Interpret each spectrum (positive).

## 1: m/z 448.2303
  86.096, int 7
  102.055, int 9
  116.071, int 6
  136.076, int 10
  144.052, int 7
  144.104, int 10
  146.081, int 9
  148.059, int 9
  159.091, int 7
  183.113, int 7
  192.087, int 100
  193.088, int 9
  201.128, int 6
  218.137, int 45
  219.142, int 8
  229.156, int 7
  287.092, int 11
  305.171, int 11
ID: By mass alone: 159.091 C10H11N2+, 146.081 C6H12NO3+, 116.071 C5H10NO2+, 102.055 C4H8NO2+, 86.096 C5H12N+. It comes off at 151 s.

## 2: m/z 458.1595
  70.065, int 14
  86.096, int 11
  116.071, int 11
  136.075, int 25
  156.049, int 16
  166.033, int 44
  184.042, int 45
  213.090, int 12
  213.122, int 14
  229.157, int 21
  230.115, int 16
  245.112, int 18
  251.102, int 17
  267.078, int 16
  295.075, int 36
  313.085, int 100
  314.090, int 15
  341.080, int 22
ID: Formula candidates: C19H28N3O8S+ 0.13. By mass alone: 116.071 C5H10NO2+, 86.096 C5H12N+, 70.065 C4H8N+. It comes off at 154 s.

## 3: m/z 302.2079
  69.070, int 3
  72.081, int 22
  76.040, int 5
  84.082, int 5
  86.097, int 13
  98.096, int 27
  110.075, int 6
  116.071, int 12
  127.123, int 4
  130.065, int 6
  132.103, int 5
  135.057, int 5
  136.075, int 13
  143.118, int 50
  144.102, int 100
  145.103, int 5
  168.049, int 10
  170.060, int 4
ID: Tentative composition C14H28N3O4+. Class: Carboxylic acids and derivatives. It comes off at 158 s.
Assigned peaks: 72.081 C4H10N+; 76.040 C2H6NO2+; 86.097 C5H12N+; 98.096 C6H12N+; 116.071 C5H10NO2+; 130.065 C9H8N+; 132.103 C6H14NO2+; 136.075 C8H10NO+; 143.118 C7H15N2O+; 144.102 C7H14NO2+

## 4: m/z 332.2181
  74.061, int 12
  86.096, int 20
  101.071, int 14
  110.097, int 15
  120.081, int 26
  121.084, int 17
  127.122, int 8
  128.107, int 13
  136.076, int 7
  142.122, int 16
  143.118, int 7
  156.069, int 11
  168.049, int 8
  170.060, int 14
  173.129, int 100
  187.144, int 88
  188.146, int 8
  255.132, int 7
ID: C15H30N3O5+; most likely C15H29N3O5 as [M+H]+. No structure assigned. It comes off at 159 s.
Possible structures for C15H29N3O5 [M+H]+ (probability): 19% Thr-Val-Ile, CCC(C)C(NC(=O)C(NC(=O)C(N)C(C)O)C(C)C)C(=O)O; 17% Thr-Val-Leu, CC(C)CC(NC(=O)C(NC(=O)C(N)C(C)O)C(C)C)C(=O)O; 64% something else
Assigned peaks: 74.061 C3H8NO+; 86.096 C5H12N+; 101.071 C4H9N2O+; 110.097 C7H12N+; 120.081 C8H10N+; 127.122 C7H15N2+; 128.107 C7H14NO+; 136.076 C8H10NO+; 142.122 C8H16NO+; 143.118 C7H15N2O+; 170.060 C11H8NO+; 173.129 C8H17N2O2+; 187.144 C9H19N2O2+; 255.132 C12H19N2O4+

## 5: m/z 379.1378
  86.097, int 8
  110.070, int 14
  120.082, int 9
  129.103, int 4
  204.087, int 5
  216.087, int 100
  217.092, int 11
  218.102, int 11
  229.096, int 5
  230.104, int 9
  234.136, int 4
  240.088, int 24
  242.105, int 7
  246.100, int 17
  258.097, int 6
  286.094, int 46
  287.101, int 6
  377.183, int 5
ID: C15H19N6O6+; most likely C15H18N6O6 as [M+H]+. No structure assigned. It comes off at 160 s.
Possible structures for C15H18N6O6 [M+H]+ (probability): 22% COC(=O)NC(C(=O)O)C(O)Cc1c(C)nc2n(C)c3nc[nH]c3c(=O)n12 (in silico); 78% something else
Assigned peaks: 86.097 C5H12N+; 110.070 C5H8N3+; 120.082 C8H10N+; 129.103 C6H13N2O+; 229.096 C13H13N2O2+; 234.136 C11H16N5O+; 246.100 C11H12N5O2+; 286.094 C13H12N5O3+

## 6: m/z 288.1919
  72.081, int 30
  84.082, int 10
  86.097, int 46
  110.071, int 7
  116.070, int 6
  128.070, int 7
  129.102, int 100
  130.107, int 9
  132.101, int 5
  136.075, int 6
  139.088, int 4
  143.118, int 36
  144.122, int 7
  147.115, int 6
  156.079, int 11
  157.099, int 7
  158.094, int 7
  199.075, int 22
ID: Tentative composition C13H26N3O4+. It comes off at 162 s.
Possible structures for C13H25N3O4 [M+H]+ (probability): 15% Gly-Ile-Val, CCC(C)C(NC(=O)CN)C(=O)NC(C(=O)O)C(C)C; 7% Val-Gly-Ile, CCC(C)C(NC(=O)CNC(=O)C(N)C(C)C)C(=O)O; 7% Gly-Val-Ile, CCC(C)C(NC(=O)C(NC(=O)CN)C(C)C)C(=O)O; 5% Gly-Leu-Val, CC(C)CC(NC(=O)CN)C(=O)NC(C(=O)O)C(C)C; 4% Gly-Val-Leu, CC(C)CC(NC(=O)C(NC(=O)CN)C(C)C)C(=O)O; 62% something else
Assigned peaks: 72.081 C4H10N+; 84.082 C5H10N+; 86.097 C5H12N+; 110.071 C5H8N3+; 116.070 C5H10NO2+; 128.070 C6H10NO2+; 129.102 C6H13N2O+; 132.101 C6H14NO2+; 136.075 C8H10NO+; 139.088 C7H11N2O+; 143.118 C7H15N2O+; 156.079 C11H10N+

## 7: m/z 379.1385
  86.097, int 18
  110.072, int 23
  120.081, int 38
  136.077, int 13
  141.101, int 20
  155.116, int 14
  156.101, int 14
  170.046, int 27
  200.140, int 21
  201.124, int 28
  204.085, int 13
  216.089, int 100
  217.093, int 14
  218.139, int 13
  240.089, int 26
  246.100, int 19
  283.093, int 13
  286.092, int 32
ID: C15H19N6O6+; most likely C15H18N6O6 as [M+H]+. No structure assigned. A better scan would help confirm this. It comes off at 165 s.
Possible structures for C15H18N6O6 [M+H]+ (probability): 18% COC(=O)NC(C(=O)O)C(O)Cc1c(C)nc2n(C)c3nc[nH]c3c(=O)n12 (in silico); 82% something else
Assigned peaks: 86.097 C5H12N+; 110.072 C5H8N3+; 120.081 C8H10N+; 141.101 C7H13N2O+; 156.101 C8H14NO2+; 218.139 C11H16N5+; 240.089 C12H10N5O+; 286.092 C13H12N5O3+

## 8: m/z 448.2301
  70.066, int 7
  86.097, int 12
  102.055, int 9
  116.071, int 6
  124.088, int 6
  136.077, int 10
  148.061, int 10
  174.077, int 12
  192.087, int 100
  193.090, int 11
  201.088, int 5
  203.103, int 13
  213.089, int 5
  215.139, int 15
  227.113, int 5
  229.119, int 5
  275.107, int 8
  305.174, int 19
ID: By mass alone: 116.071 C5H10NO2+, 102.055 C4H8NO2+, 86.097 C5H12N+, 70.066 C4H8N+. It comes off at 168 s.

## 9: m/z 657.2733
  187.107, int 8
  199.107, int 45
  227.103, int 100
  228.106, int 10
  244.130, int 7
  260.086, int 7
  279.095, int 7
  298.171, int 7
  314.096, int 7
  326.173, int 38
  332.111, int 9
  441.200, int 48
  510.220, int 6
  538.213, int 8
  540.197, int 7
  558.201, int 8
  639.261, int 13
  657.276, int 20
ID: Formula candidates: C36H41N4O6S+ 0.09. Mass differences fit H2O to 639.261. It comes off at 171 s.

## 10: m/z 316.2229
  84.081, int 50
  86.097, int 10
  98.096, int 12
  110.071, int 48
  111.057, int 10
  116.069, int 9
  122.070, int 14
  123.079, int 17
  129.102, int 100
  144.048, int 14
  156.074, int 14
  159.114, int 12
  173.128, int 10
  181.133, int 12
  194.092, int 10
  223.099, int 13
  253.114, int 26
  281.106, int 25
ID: Formula candidates: C15H30N3O4+ 0.09. By mass alone: 98.096 C6H12N+, 86.097 C5H12N+, 84.081 C5H10N+. Often a marker: 84.081 (lysine or pipecolate immonium); isomers are possible. It comes off at 171 s.

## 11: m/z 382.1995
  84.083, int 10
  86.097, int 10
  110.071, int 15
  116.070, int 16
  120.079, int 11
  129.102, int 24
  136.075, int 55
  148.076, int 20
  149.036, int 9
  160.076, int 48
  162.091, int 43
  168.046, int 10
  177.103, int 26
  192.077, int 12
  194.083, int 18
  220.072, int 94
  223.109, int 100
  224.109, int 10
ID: By mass alone: 116.070 C5H10NO2+, 86.097 C5H12N+. It comes off at 172 s.

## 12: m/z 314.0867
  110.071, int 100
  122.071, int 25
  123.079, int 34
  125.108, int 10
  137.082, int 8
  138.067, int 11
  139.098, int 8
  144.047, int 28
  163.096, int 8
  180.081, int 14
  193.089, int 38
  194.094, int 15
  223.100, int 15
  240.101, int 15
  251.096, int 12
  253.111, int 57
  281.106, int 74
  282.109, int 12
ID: Unknown. It comes off at 175 s.

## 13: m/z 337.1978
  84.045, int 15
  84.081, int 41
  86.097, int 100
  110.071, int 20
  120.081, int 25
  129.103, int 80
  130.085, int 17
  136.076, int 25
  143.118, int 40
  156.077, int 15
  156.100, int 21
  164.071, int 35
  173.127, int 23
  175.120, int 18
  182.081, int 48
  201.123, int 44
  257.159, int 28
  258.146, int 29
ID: Formula candidates: C15H25N6O3+ 0.09. By mass alone: 129.103 C6H13N2O+, 120.081 C8H10N+, 86.097 C5H12N+, 84.081 C5H10N+, 84.045 C4H6NO+. Often a marker: 120.081 (phenylalanine immonium), 86.097 (leucine or isoleucine immonium), 84.081 (lysine or pipecolate immonium); isomers are possible. It comes off at 176 s.

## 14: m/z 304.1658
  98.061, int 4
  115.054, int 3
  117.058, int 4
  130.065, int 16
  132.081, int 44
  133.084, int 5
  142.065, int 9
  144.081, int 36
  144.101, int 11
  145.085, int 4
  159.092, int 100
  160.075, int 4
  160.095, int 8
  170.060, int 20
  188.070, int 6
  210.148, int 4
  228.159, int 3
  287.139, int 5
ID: [M+H]+ of C16H21N3O3; probably tryptophylvaline, CC(C)C(NC(=O)C(N)Cc1c[nH]c2ccccc12)C(=O)O or a near isomer. Class: Carboxylic acids and derivatives. It comes off at 177 s.
Possible structures for C16H21N3O3 [M+H]+ (probability): 71% tryptophylvaline, CC(C)C(NC(=O)C(N)Cc1c[nH]c2ccccc12)C(=O)O; 29% something else
Assigned peaks: 130.065 C9H8N+; 132.081 C9H10N+; 142.065 C10H8N+; 144.081 C10H10N+; 144.101 C7H14NO2+; 159.092 C10H11N2+; 160.075 C10H10NO+; 170.060 C11H8NO+; 188.070 C11H10NO2+; 287.139 C16H19N2O3+

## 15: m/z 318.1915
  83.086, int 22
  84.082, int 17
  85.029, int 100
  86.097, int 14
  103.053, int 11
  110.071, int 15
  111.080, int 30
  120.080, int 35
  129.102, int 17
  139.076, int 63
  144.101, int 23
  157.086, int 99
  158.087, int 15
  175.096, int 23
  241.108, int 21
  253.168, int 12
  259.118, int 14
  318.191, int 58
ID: Tentatively the lipid CAR 8:1;O2 (C15H27NO6, [M+H]+). It comes off at 179 s.
Assigned peaks: 83.086 C6H11+; 84.082 C5H10N+; 85.029 C4H5O2+; 86.097 C5H12N+; 103.053 C8H7+; 111.080 C7H11O+; 120.080 C8H10N+; 139.076 C8H11O2+; 144.101 C7H14NO2+; 157.086 C8H13O3+; 175.096 C8H15O4+; 241.108 C12H17O5+; 259.118 C12H19O6+; 318.191 C15H28NO6+ precursor

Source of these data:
Species: Homo sapiens
Acquired on: maXis
Preparation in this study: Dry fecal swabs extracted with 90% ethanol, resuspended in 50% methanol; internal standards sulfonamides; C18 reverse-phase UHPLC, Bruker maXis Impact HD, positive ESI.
Run details: material: feces (swab extract); extract: 90% ethanol, resuspended in 50% methanol; method: C18 RP-UHPLC, positive ESI, Bruker maXis Impact HD
Study: feeding study
